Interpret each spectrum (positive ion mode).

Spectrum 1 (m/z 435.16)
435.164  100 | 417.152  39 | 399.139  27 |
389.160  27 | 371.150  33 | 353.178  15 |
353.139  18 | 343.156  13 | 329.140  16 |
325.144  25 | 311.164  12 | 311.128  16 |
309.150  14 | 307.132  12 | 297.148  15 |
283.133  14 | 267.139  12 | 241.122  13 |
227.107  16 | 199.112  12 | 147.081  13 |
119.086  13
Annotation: Low-mass fragments fit 119.086 C9H11+. Formula: undetermined. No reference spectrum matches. Retention time: 5.0 min.

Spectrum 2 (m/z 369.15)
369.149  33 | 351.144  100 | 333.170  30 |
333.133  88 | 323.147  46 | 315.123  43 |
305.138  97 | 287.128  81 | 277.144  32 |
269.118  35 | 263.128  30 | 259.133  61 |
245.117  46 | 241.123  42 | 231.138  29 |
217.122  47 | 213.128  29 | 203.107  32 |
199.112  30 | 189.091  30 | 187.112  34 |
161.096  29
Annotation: Formula: undetermined. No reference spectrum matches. Retention time: 5.0 min.

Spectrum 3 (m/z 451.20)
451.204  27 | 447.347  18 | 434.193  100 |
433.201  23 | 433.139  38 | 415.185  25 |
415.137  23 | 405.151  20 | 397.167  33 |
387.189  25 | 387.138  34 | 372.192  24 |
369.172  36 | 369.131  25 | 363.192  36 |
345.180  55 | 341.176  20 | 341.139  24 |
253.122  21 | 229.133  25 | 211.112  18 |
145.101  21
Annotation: Low-mass fragments fit 145.101 C11H13+. Formula: undetermined. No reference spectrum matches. Retention time: 5.0 min.

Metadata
Source given for the study: environmental samples
Mass spectrometer: Q Exactive
Material: seawater dissolved organic matter
Latitude and longitude as deposited: 34.85 N, 121.47 W
Extract: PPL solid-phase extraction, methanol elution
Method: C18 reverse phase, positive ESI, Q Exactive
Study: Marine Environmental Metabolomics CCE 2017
